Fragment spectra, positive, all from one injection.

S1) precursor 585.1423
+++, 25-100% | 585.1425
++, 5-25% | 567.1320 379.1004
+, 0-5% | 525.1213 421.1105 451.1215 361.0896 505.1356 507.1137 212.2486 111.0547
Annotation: Ion C23H30NaO16+, likely [M+Na]+ of C23H30O16; structure open. RT 2.3 min.
Assigned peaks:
- 585.1425: precursor
- 567.1320: C23H28NaO15+ loss of H2O
- 525.1213: C21H26NaO14+ loss of C2H4O2
- 507.1137: C23H23O13+ loss of H7NaO3
- 451.1215: C19H24NaO11+ loss of C4H6O5
- 421.1105: C18H22NaO10+ loss of C5H8O6
- 379.1004: C16H20NaO9+
- 361.0896: C16H18NaO8+

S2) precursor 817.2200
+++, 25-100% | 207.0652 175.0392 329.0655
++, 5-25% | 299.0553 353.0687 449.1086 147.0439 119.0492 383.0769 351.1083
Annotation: [M+H]+ of C38H40O20; a weak lead is 7-O-(6-sinapoylglucosyl)isoorientin, COc1cc(C=CC(=O)OCC2OC(Oc3cc4oc(-c5ccc(O)c(O)c5)cc(=O)c4c(O)c3C3OC(CO)C(O)C(O)C3O)C(O)C(O)C2O)cc(OC)c1O or something close to it. Likely class: Flavonoids. RT 2.4 min.
Chance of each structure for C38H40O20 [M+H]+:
- 0.27 7-O-(6-sinapoylglucosyl)isoorientin, COc1cc(C=CC(=O)OCC2OC(Oc3cc4oc(-c5ccc(O)c(O)c5)cc(=O)c4c(O)c3C3OC(CO)C(O)C(O)C3O)C(O)C(O)C2O)cc(OC)c1O
- 0.73 something else
Assigned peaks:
- 449.1086: C21H21O11+
- 383.0769: C20H15O8+
- 351.1083: C17H19O8+
- 329.0655: C17H13O7+
- 299.0553: C16H11O6+
- 207.0652: C11H11O4+
- 175.0392: C10H7O3+
- 147.0439: C9H7O2+
- 119.0492: C8H7O+

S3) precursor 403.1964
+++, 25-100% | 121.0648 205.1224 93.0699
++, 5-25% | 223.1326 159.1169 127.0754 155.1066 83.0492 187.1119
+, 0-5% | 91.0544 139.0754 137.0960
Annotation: Ion C19H31O9+, likely [M+H]+ of C19H30O9; structure open. RT 1.4 min.
Assigned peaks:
- 223.1326: C13H19O3+ loss of C6H12O6
- 205.1224: C13H17O2+ loss of C6H14O7
- 187.1119: C13H15O+
- 159.1169: C12H15+
- 155.1066: C9H15O2+
- 139.0754: C8H11O2+
- 137.0960: C9H13O+
- 127.0754: C7H11O2+
- 121.0648: C8H9O+
- 93.0699: C7H9+
- 91.0544: C7H7+
- 83.0492: C5H7O+

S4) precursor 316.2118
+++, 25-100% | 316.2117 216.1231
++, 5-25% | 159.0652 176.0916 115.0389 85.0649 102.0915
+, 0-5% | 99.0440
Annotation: [M+H]+ of C16H29NO5; best candidate, uncertain: COC(=O)CCC(=O)OCCN1C(C)(C)CC(O)CC1(C)C. RT 1.4 min.
Chance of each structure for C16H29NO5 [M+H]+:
- 0.66 COC(=O)CCC(=O)OCCN1C(C)(C)CC(O)CC1(C)C
- 0.06 C=C(CC(=O)OC)OOCCN1C(C)(C)CC(O)CC1(C)C
- 0.03 COC(=O)CCC(=O)OCCN1C(C)(C)CCC(O)C1(C)C
- 0.25 something else
Assigned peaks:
- 316.2117: precursor
- 216.1231: C10H18NO4+ loss of C6H12O
- 176.0916: C7H14NO4+ loss of C9H16O
- 159.0652: C7H11O4+ loss of C9H19NO
- 115.0389: C5H7O3+
- 102.0915: C5H12NO+
- 99.0440: C5H7O2+
- 85.0649: C5H9O+

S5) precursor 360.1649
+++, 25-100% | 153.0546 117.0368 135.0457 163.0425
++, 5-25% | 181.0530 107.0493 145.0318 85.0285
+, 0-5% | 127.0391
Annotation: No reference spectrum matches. Formula: undetermined. By mass alone: 153.0546 C8H9O3+, 107.0493 C7H7O+, 85.0285 C4H5O2+. RT 0.8 min.

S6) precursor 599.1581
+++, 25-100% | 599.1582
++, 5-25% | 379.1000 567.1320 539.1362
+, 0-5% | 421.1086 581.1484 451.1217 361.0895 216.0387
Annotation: Ion C24H32NaO16+, likely [M+Na]+ of C24H32O16; structure open. RT 2.5 min.
Assigned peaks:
- 599.1582: precursor
- 581.1484: C24H30NaO15+ loss of H2O
- 567.1320: C23H28NaO15+ loss of CH4O
- 539.1362: C22H28NaO14+ loss of C2H4O2
- 379.1000: C16H20NaO9+
- 361.0895: C16H18NaO8+

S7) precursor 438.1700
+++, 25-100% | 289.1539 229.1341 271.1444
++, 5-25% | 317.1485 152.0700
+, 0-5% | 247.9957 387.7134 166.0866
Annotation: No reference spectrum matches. Tentative formulas, best first: C20H28N3O6S+ (88% of fragment height). RT 2.3 min.

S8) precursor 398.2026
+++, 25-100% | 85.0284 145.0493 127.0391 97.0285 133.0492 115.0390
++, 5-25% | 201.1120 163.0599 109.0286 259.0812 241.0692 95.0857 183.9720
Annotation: [M+NH4]+ of C16H28O10; a weak lead is C=C(C)CCOC1OC(COC2OCC(O)C(O)C2O)C(O)C(O)C1O or something close to it. Likely class: Fatty Acyls. RT 1.8 min.
Chance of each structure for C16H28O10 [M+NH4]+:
- 0.08 C=C(C)CCOC1OC(COC2OCC(O)C(O)C2O)C(O)C(O)C1O
- 0.05 C=C(C)CCOC1OC(COC2OC(CO)C(O)C2O)C(O)C(O)C1O
- 0.05 CCC=CCOC1OC(COC2OCC(O)C(O)C2O)C(O)C(O)C1O
- 0.82 something else
Assigned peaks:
- 201.1120: C10H17O4+ loss of C6H15NO6
- 183.9720: C2H2NO9+
- 163.0599: C6H11O5+
- 145.0493: C6H9O4+
- 133.0492: C5H9O4+
- 127.0391: C6H7O3+
- 115.0390: C5H7O3+
- 109.0286: C6H5O2+
- 97.0285: C5H5O2+
- 95.0857: C7H11+
- 85.0284: C4H5O2+

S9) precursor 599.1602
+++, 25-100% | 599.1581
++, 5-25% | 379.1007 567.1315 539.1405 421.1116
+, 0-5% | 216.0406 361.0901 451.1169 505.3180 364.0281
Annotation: Ion C24H32NaO16+, likely [M+Na]+ of C24H32O16; structure open. RT 2.3 min.
Assigned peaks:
- 599.1581: precursor
- 567.1315: C23H28NaO15+ loss of CH4O
- 539.1405: C24H27O14+ loss of H5NaO2
- 361.0901: C16H18NaO8+

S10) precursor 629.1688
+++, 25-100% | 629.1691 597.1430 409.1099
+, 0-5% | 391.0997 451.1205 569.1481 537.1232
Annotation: Ion C25H34NaO17+, likely [M+Na]+ of C25H34O17; structure open. RT 2.4 min.
Assigned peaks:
- 629.1691: precursor
- 597.1430: C24H30NaO16+ loss of CH4O
- 569.1481: C23H30NaO15+ loss of C2H4O2
- 451.1205: C19H24NaO11+ loss of C6H10O6
- 409.1099: C17H22NaO10+
- 391.0997: C17H20NaO9+

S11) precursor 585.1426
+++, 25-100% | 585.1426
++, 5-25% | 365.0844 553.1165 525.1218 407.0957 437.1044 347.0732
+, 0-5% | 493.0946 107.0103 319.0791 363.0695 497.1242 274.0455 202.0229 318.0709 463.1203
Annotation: Tentative composition C23H30NaO16+. RT 2.0 min.
Assigned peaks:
- 585.1426: precursor
- 553.1165: C22H26NaO15+ loss of CH4O
- 525.1218: C21H26NaO14+ loss of C2H4O2
- 493.0946: C20H22NaO13+ loss of C3H8O3
- 463.1203: C20H24NaO11+ loss of C3H6O5
- 437.1044: C18H22NaO11+ loss of C5H8O5
- 365.0844: C15H18NaO9+
- 347.0732: C15H16NaO8+
- 319.0791: C14H16NaO7+
- 107.0103: C4H4NaO2+

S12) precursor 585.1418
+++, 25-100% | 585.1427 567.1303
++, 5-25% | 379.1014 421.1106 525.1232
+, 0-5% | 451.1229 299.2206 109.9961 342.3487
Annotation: Ion C23H30NaO16+, likely [M+Na]+ of C23H30O16; structure open. RT 2.4 min.
Assigned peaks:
- 585.1427: precursor
- 567.1303: C23H28NaO15+ loss of H2O
- 421.1106: C18H22NaO10+ loss of C5H8O6

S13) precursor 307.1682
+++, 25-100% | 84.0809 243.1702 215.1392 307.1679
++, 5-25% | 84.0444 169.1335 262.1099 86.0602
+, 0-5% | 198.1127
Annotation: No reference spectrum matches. Tentative formulas, best first: C13H27N2O4S+ (100% of fragment height). The first would be C13H26N2O4S as [M+H]+. Under C13H27N2O4S+: fragment formulas: 262.1099 C11H20NO4S+, 243.1702 C12H23N2O3+, 215.1392 C10H19N2O3+, 198.1127 C10H16NO3+, 169.1335 C9H17N2O+, 86.0602 C4H8NO+, 84.0809 C5H10N+, 84.0444 C4H6NO+. RT 1.1 min.

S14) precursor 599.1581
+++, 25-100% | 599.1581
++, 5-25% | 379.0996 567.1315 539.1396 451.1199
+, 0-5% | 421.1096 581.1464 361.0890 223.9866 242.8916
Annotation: Ion C24H32NaO16+, likely [M+Na]+ of C24H32O16; structure open. RT 2.4 min.
Assigned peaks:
- 599.1581: precursor
- 581.1464: C24H30NaO15+ loss of H2O
- 567.1315: C23H28NaO15+ loss of CH4O
- 539.1396: C24H27O14+ loss of H5NaO2
- 451.1199: C19H24NaO11+ loss of C5H8O5
- 421.1096: C18H22NaO10+ loss of C6H10O6
- 379.0996: C16H20NaO9+
- 361.0890: C16H18NaO8+

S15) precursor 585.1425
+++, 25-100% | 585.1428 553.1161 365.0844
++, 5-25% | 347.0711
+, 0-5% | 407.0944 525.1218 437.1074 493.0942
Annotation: Tentative composition C23H30NaO16+. RT 2.0 min.
Assigned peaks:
- 585.1428: precursor
- 553.1161: C22H26NaO15+ loss of CH4O
- 525.1218: C21H26NaO14+ loss of C2H4O2
- 493.0942: C20H22NaO13+ loss of C3H8O3
- 437.1074: C20H21O11+ loss of C3H9NaO5
- 407.0944: C17H20NaO10+ loss of C6H10O6
- 365.0844: C15H18NaO9+

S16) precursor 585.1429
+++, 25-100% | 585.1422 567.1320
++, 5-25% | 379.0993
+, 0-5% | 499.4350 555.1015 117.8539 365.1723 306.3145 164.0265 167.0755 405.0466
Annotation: Ion C23H30NaO16+, likely [M+Na]+ of C23H30O16; structure open. This scan alone may not settle the call. RT 2.5 min.
Assigned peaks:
- 585.1422: precursor
- 567.1320: C23H28NaO15+ loss of H2O
- 379.0993: C16H20NaO9+

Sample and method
Species: Cucumis melo
Instrument: q-exactive
This injection: material: leaf; time: 45 days plant; treatment: seed bacterization with Bacillus subtilis 3610
Study: Bacterized plants 2 - control and 3610
